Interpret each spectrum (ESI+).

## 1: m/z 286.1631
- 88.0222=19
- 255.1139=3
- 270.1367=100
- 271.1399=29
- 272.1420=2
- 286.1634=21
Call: Likely formula C17H20N2O2 ([M+H]+, ion C17H21N2O2+). What was isolated is the M+1 isotope of that ion. Confidence 0.71. Retention time: 636 s.

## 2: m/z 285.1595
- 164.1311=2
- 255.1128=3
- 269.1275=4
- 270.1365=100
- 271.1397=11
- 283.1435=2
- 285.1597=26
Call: Ion formula probably C17H21N2O2+. This scan alone may not settle the call. Retention time: 691 s.

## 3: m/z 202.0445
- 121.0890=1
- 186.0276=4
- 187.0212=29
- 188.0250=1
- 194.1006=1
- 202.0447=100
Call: Likely formula C10H7N3S ([M+H]+, ion C10H8N3S+). Confidence 0.72. Retention time: 713 s.
Fragment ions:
187.0212 C9H5N3S+•
202.0447 precursor

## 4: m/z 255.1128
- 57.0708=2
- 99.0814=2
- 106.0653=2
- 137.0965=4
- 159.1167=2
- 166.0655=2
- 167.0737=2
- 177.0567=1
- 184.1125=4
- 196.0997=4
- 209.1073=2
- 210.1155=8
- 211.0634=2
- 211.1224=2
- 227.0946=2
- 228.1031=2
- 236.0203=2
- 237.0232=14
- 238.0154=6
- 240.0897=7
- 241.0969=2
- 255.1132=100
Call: Likely formula C15H14N2O2 ([M+H]+, ion C15H15N2O2+). This scan alone may not settle the call. Confidence 0.75. Retention time: 701 s.
Fragment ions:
57.0708 C4H9+
106.0653 C7H8N+
159.1167 C12H15+ (C3N2O2 lost)
166.0655 C12H8N+ (C3H7NO2 lost)
167.0737 C12H9N+•
184.1125 C13H14N+ (C2HNO2 lost)
196.0997 C13H12N2+•
210.1155 C14H14N2+•
211.0634 C13H9NO2+•
227.0946 C14H13NO2+•
228.1031 C14H14NO2+ (HCN lost)
240.0897 C14H12N2O2+•
255.1132 precursor

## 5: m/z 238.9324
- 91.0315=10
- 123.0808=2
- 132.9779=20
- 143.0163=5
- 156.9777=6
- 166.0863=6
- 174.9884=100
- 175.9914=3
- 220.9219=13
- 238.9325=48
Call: Reads as inorganic or metal-containing ion. Confidence 0.80. Retention time: 688 s.

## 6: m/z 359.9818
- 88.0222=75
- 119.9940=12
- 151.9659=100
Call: Candidate ion formulas, none certain: C7H12N3O8P2S+ 0.11; C10H11NNaO8S2+ 0.10. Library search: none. Retention time: 780 s.

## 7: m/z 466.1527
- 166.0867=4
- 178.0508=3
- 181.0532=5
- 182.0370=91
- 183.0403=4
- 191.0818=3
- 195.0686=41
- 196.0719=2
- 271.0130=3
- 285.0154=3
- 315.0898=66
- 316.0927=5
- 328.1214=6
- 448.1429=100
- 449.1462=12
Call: Likely formula C25H24ClN3O4 ([M+H]+, ion C25H25ClN3O4+). Class: Benzene and substituted derivatives. Confidence 0.81. Retention time: 680 s.
Fragment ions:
181.0532 C9H10ClN2+
182.0370 C9H9ClNO+
195.0686 C10H12ClN2+
315.0898 C20H13NO3+•
448.1429 C25H23ClN3O3+ (H2O lost)

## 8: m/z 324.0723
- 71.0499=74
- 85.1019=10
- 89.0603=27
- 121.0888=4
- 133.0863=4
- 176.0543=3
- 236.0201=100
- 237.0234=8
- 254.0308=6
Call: Candidate ion formulas, none certain: C14H14NO8+ 0.66; C15H18NO3S2+ 0.34. If C14H14NO8+: main product ions: 254.0308 C10H8NO7+, 236.0201 C10H6NO6+, 89.0603 C4H9O2+, 71.0499 C4H7O+. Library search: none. Retention time: 777 s.

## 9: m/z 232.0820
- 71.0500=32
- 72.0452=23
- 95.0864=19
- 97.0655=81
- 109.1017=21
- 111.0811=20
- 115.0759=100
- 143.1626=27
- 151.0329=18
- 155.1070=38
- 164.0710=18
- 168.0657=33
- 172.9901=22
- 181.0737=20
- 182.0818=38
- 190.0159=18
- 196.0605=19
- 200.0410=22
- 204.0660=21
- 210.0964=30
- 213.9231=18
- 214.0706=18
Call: Ion formula probably C9H14NO6+. Confidence 0.65. Retention time: 714 s.
Fragment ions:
71.0500 C4H7O+
72.0452 C3H6NO+
95.0864 C7H11+
97.0655 C6H9O+
111.0811 C7H11O+
115.0759 C6H11O2+
168.0657 C8H10NO3+ (CH2O2 + H2O lost)
196.0605 C9H10NO4+ (2 H2O lost)

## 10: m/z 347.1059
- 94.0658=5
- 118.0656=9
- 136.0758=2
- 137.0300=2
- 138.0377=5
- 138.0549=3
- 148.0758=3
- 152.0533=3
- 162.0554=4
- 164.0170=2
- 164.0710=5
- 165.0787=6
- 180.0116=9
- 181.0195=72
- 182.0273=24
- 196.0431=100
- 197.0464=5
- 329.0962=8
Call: Likely formula C17H18N2O4S ([M+H]+, ion C17H19N2O4S+). Confidence 0.73. Retention time: 814 s.
Fragment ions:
94.0658 C6H8N+
118.0656 C8H8N+
138.0377 C7H8NS+
164.0710 C9H10NO2+
180.0116 C8H6NO2S+
181.0195 C8H7NO2S+•
182.0273 C8H8NO2S+
196.0431 C9H10NO2S+
329.0962 C17H17N2O3S+ (H2O lost)

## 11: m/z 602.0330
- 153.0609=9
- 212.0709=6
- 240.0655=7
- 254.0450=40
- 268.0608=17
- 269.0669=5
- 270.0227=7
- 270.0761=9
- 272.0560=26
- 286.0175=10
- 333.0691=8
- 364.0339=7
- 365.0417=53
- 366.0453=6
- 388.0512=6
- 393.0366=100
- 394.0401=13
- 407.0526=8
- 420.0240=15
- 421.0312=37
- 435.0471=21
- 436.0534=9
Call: Candidate ion formulas, none certain: C15H24NO20S2+ 0.84. If C15H24NO20S2+: fragments: 421.0312 C11H17O15S+, 420.0240 C14H14NO12S+, 407.0526 C11H19O14S+, 393.0366 C10H17O14S+, 365.0417 C9H17O13S+, 364.0339 C12H14NO10S+, 286.0175 C14H8NO4S+, 272.0560 C14H10NO5+, 270.0227 C14H8NO3S+, 268.0608 C15H10NO4+, 212.0709 C13H10NO2+. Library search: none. Retention time: 648 s.

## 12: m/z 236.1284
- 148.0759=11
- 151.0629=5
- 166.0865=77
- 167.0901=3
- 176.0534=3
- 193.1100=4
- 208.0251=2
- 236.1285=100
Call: Likely formula C13H17NO3 ([M+H]+, ion C13H18NO3+). Confidence 0.76. Retention time: 784 s.
Structure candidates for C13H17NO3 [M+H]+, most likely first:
CN(C)c1ccc(C(=O)OCC=CCO)cc1 (in silico) (9%)
CC(=O)C(C)OC(=O)c1ccc(N(C)C)cc1 (in silico) (3%)
none of these (88%)
Fragment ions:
148.0759 C9H10NO+ (C4H8O2 lost)
166.0865 C9H12NO2+ (C4H6O lost)
236.1285 precursor

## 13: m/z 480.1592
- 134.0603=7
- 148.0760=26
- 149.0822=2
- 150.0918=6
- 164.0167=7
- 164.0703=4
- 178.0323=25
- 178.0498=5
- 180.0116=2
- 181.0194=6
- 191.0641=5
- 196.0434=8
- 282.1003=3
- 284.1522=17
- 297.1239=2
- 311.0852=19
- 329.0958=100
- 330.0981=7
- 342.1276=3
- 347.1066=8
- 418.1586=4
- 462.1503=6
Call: Ion formula probably C25H26N3O5S+. Confidence 0.55. Retention time: 697 s.
Fragment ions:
134.0603 C8H8NO+
148.0760 C9H10NO+
150.0918 C9H12NO+
164.0167 C8H6NOS+
178.0323 C9H8NOS+
178.0498 C9H8NO3+
191.0641 C10H11N2S+
196.0434 C9H10NO2S+
311.0852 C17H15N2O2S+
347.1066 C17H19N2O4S+
462.1503 C25H24N3O4S+ (H2O lost)

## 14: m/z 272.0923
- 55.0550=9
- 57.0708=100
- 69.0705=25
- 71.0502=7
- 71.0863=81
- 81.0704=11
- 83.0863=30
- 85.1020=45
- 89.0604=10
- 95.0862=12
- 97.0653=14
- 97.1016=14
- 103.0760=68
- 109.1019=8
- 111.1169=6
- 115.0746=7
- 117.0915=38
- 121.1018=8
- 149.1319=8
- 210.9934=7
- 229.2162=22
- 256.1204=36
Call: Candidate ion formulas, none certain: C15H14NO4+ 0.83. If right, neutral C15H13NO4, [M+H]+. If C15H14NO4+: peaks explained: 97.0653 C6H9O+, 81.0704 C6H9+, 71.0502 C4H7O+, 69.0705 C5H9+, 55.0550 C4H7+. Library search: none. Retention time: 717 s.

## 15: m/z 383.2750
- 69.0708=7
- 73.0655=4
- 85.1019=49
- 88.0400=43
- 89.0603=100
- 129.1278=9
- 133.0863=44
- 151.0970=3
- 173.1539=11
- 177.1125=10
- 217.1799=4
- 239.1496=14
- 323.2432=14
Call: Likely formula C17H35NO7 ([M+NH4]+, ion C17H39N2O7+). Confidence 0.76. Retention time: 815 s.
Structure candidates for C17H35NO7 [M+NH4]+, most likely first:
CCCCCCOCCOCCOCCOCCOCCOC(N)=O (in silico) (20%)
none of these (80%)
Fragment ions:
69.0708 C5H9+
73.0655 C4H9O+
85.1019 C6H13+
88.0400 C3H6NO2+
89.0603 C4H9O2+
129.1278 C8H17O+
133.0863 C6H13O3+
173.1539 C10H21O2+
177.1125 C8H17O4+
239.1496 C10H23O6+
323.2432 C16H35O6+ (CH4N2O lost)

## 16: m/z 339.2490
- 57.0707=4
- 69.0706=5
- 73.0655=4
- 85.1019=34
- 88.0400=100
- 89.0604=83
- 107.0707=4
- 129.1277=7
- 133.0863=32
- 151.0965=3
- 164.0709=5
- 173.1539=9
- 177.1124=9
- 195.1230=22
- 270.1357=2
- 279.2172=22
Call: Likely formula C15H31NO6 ([M+NH4]+, ion C15H35N2O6+). Confidence 0.88. Retention time: 811 s.
Structure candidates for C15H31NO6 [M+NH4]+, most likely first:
CCCCCCOCCOCCOCCOCCOC(N)=O (in silico) (21%)
none of these (79%)
Fragment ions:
69.0706 C5H9+
85.1019 C6H13+
88.0400 C3H6NO2+
89.0604 C4H9O2+
129.1277 C8H17O+
133.0863 C6H13O3+
164.0709 C9H10NO2+
173.1539 C10H21O2+
177.1124 C8H17O4+
195.1230 C8H19O5+
279.2172 C14H31O5+ (CH4N2O lost)

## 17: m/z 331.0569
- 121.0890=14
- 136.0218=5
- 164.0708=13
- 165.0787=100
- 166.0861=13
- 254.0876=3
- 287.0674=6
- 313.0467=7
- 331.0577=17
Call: Ion formula probably C16H15N2O2S2+. Confidence 0.51. Retention time: 643 s.
Fragment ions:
121.0890 C8H11N+•
136.0218 C7H6NS+
164.0708 C9H10NO2+
165.0787 C9H11NO2+•
331.0577 precursor

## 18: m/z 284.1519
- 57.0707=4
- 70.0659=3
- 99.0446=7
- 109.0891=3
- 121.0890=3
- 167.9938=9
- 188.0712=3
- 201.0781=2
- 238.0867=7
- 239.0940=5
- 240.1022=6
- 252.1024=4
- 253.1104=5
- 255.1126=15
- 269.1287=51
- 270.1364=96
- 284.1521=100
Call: Ion formula probably C15H18N5O+. Confidence 0.64. Retention time: 774 s.
Fragment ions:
239.0940 C13H11N4O+ (C2H7N lost)
253.1104 C14H13N4O+ (CH5N lost)
255.1126 C13H13N5O+•
269.1287 C14H15N5O+•
270.1364 C14H16N5O+ (CH2 lost)
284.1521 precursor

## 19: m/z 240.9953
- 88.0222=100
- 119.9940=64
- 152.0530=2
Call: Candidate ion formulas, none certain: C5H9N2O5S2+ 0.11. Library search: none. Retention time: 819 s.

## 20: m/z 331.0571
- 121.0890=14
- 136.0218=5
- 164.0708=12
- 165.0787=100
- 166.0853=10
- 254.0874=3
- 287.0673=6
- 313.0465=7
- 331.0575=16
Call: Ion formula probably C16H15N2O2S2+. Confidence 0.51. Retention time: 668 s.
Fragment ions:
121.0890 C8H11N+•
136.0218 C7H6NS+
164.0708 C9H10NO2+
165.0787 C9H11NO2+•
331.0575 precursor

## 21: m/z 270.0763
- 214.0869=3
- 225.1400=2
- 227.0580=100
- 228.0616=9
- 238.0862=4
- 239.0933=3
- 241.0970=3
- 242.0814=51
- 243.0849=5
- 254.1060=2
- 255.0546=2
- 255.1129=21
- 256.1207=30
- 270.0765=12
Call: Likely formula C15H11NO4 ([M+H]+, ion C15H12NO4+). Retention time: 630 s.

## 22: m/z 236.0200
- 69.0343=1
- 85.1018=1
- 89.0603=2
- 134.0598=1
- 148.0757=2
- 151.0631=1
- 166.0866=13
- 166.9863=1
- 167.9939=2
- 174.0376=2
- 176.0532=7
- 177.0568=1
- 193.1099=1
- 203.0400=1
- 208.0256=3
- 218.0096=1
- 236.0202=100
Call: Neutral losses: CO to 208.0256. No confident formula. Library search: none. Retention time: 770 s.

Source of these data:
Source given for the study: environmental samples
Method: hydroxyl derivatization
Data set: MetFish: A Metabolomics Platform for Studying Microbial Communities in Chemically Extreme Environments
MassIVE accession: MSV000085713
